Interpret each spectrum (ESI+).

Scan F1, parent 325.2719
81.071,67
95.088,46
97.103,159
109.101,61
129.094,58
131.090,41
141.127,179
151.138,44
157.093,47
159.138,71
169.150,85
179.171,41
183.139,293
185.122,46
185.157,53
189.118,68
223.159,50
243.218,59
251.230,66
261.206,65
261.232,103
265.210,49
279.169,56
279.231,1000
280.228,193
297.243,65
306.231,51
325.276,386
Ion formula probably C20H37O3+. (p = 0.58). Observed at 7.5 min.
Assigned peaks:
- m/z 325.276 precursor
- m/z 297.243 C18H33O3+
- m/z 279.231 C18H31O2+
- m/z 183.139 C11H19O2+
- m/z 159.138 C9H19O2+
- m/z 141.127 C9H17O+
- m/z 109.101 C8H13+
- m/z 81.071 C6H9+

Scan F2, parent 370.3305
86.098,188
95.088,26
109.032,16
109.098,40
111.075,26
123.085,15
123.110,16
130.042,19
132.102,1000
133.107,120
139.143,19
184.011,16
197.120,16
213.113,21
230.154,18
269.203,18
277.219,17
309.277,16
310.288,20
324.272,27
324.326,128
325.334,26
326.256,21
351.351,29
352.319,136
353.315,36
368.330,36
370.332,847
[M+H]+ of C22H43NO3; a weak lead is Leu-C16:0, CCCCCCCCCCCCCCCC(=O)NC(CC(C)C)C(=O)O or something close to it. (p = 0.58). Observed at 7.5 min.
Possible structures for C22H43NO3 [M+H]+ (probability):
- 0.35 Leu-C16:0, CCCCCCCCCCCCCCCC(=O)NC(CC(C)C)C(=O)O
- 0.07 N-Palmitoyl isoleucine, CCCCCCCCCCCCCCCC(=O)NC(C(=O)O)C(C)CC
- 0.58 other
Assigned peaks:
- m/z 370.332 precursor
- m/z 352.319 C22H42NO2+
- m/z 324.326 C21H42NO+
- m/z 132.102 C6H14NO2+
- m/z 86.098 C5H12N+

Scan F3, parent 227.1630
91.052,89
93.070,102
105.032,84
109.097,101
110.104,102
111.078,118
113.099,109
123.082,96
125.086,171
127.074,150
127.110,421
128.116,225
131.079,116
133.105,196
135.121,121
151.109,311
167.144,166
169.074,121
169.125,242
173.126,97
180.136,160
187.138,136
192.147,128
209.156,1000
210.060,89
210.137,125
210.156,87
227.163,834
Ion formula probably C13H23O3+. Observed at 7.6 min.

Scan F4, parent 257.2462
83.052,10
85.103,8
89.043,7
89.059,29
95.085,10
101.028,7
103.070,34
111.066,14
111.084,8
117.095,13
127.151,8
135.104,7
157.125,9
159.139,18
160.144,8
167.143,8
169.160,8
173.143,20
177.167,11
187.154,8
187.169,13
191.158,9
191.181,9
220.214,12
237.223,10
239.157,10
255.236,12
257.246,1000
Ion formula probably C16H33O2+. Observed at 7.6 min.

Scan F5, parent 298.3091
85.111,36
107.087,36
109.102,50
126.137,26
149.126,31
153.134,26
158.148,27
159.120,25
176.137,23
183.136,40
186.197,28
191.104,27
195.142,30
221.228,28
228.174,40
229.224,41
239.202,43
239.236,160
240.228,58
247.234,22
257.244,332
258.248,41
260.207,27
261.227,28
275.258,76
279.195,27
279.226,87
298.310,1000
Ion formula probably C19H40NO+. Observed at 7.7 min.

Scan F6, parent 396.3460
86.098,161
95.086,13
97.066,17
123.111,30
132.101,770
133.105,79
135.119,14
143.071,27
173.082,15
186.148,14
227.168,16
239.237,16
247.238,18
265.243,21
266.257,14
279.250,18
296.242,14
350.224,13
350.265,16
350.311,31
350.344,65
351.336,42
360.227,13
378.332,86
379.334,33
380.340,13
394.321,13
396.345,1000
Ion C24H46NO3+, likely [M+H]+ of C24H45NO3; structure open. (p = 0.94). Observed at 7.7 min.
Assigned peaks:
- m/z 396.345 precursor
- m/z 350.344 C23H44NO+
- m/z 132.101 C6H14NO2+
- m/z 86.098 C5H12N+

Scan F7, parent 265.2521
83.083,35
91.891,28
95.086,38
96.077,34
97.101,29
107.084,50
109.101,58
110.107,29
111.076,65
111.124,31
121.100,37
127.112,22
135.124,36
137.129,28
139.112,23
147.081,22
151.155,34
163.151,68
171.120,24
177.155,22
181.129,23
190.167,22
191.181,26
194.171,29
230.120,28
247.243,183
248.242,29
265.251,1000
Composition C18H33O+; not identified further. Observed at 7.7 min.

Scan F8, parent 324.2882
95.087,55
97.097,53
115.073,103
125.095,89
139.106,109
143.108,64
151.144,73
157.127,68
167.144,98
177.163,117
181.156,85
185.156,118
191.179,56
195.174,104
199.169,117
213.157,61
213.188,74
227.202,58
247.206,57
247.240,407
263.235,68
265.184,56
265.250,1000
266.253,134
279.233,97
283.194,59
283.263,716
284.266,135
Ion formula probably C20H38NO2+. (p = 0.64). Observed at 7.7 min.
Assigned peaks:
- m/z 283.263 C18H35O2+
- m/z 279.233 C18H31O2+
- m/z 265.250 C18H33O+
- m/z 263.235 C18H31O+
- m/z 247.240 C18H31+
- m/z 247.206 C17H27O+
- m/z 227.202 C14H27O2+
- m/z 199.169 C12H23O2+
- m/z 195.174 C13H23O+
- m/z 191.179 C14H23+
- m/z 185.156 C11H21O2+
- m/z 177.163 C13H21+
- m/z 167.144 C11H19O+
- m/z 143.108 C8H15O2+
- m/z 125.095 C8H13O+
- m/z 95.087 C7H11+

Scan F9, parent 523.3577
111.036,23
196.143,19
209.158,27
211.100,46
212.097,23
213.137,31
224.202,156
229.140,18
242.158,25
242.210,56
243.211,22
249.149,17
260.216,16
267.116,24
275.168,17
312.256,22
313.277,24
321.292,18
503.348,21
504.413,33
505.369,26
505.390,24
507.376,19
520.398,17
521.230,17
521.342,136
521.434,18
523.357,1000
Composition C28H52NaO7+; not identified further. This ion alone may not settle the call. Observed at 7.7 min.

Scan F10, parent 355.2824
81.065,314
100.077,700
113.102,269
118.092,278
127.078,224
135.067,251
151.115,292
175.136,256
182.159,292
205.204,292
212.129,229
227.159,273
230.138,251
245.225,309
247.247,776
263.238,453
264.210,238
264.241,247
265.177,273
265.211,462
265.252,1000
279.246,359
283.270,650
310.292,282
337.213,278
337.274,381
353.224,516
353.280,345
Ion formula probably C21H39O4+. Some main peaks are unassigned, so the spectrum may be mixed. Observed at 7.7 min.

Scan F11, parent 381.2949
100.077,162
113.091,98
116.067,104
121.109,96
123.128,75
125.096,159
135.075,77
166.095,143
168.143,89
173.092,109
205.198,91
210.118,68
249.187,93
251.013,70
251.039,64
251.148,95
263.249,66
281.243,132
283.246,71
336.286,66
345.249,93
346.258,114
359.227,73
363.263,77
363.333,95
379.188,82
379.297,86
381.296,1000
Composition C21H42NaO4+; not identified further. This ion alone may not settle the call. Observed at 7.8 min.

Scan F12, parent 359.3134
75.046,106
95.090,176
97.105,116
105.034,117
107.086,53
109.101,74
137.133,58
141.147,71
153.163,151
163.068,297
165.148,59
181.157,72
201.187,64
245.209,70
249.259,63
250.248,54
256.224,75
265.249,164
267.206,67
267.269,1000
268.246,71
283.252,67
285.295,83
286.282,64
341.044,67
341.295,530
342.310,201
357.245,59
Ion C21H43O4+, likely [M+H]+ of C21H42O4; structure open. (p = 0.73). Observed at 7.8 min.
Assigned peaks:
- m/z 267.269 C18H35O+
- m/z 265.249 C18H33O+
- m/z 249.259 C18H33+
- m/z 245.209 C14H29O3+
- m/z 181.157 C12H21O+
- m/z 153.163 C11H21+
- m/z 137.133 C10H17+
- m/z 109.101 C8H13+
- m/z 107.086 C8H11+

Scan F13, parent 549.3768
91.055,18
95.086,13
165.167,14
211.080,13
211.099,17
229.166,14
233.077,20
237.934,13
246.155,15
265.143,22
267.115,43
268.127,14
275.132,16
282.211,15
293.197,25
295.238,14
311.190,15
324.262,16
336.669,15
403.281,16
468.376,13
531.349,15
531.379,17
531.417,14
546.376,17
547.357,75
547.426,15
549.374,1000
Composition C30H54NaO7+; not identified further. This ion alone may not settle the call. Observed at 7.8 min.

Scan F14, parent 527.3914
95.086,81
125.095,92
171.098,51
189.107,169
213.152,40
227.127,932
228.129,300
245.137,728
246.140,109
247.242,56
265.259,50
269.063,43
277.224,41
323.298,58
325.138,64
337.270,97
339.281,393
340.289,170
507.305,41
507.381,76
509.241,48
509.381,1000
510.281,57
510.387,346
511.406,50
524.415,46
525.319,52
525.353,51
Ion formula probably C30H55O7+. Observed at 7.9 min.
Assigned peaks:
- m/z 509.381 C30H53O6+
- m/z 337.270 C21H37O3+
- m/z 323.298 C21H39O2+
- m/z 247.242 C18H31+
- m/z 245.137 C12H21O5+
- m/z 227.127 C12H19O4+
- m/z 125.095 C8H13O+
- m/z 95.086 C7H11+

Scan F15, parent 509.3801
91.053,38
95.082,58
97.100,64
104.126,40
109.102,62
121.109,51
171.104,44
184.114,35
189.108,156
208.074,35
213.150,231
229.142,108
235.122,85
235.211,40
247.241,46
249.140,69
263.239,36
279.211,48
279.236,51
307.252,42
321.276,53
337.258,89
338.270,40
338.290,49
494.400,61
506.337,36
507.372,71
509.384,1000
Ion formula probably C30H53O6+. A better scan would help confirm this. Observed at 7.9 min.

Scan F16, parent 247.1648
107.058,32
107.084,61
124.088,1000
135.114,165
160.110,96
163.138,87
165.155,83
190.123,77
Ion formula probably C12H19N6+. A better scan would help confirm this. (p = 0.79). Observed at 8.0 min.
Assigned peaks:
- m/z 124.088 C6H10N3+
- m/z 107.084 C8H11+

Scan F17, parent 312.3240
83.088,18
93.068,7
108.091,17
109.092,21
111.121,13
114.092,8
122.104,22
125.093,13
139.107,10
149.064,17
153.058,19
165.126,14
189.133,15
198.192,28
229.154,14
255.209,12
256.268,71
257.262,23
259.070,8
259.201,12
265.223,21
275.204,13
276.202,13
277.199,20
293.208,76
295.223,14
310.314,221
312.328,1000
Ion formula probably C20H42NO+. A better scan would help confirm this. Observed at 8.0 min.

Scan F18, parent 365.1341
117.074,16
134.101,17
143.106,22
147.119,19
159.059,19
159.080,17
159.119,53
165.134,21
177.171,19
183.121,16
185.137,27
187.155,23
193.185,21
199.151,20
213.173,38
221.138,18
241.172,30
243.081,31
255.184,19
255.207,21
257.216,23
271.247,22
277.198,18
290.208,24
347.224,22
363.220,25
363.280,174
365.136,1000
Ion formula probably C20H22NaO5+. This ion alone may not settle the call. Observed at 8.0 min.

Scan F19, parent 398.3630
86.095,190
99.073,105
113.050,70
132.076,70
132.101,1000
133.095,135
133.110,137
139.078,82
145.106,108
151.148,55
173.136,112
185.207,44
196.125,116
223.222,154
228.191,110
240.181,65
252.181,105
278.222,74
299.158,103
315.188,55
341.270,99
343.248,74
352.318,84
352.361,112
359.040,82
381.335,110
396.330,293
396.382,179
Ion C24H48NO3+, likely [M+H]+ of C24H47NO3; structure open. Class: Carboxylic acids and derivatives. (p = 0.81). Observed at 8.1 min.
Assigned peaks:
- m/z 381.335 C24H45O3+
- m/z 352.361 C23H46NO+
- m/z 352.318 C22H42NO2+
- m/z 151.148 C11H19+
- m/z 132.101 C6H14NO2+
- m/z 86.095 C5H12N+

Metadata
Source given for the study: environmental samples
Mass spectrometer: maXis
Sample metadata: method: reverse phase C18, positive ESI, maXis II; treatment: cadaver decomposition; setting: semi-arid steppe facility; material: soil swab near human cadaver
Dataset: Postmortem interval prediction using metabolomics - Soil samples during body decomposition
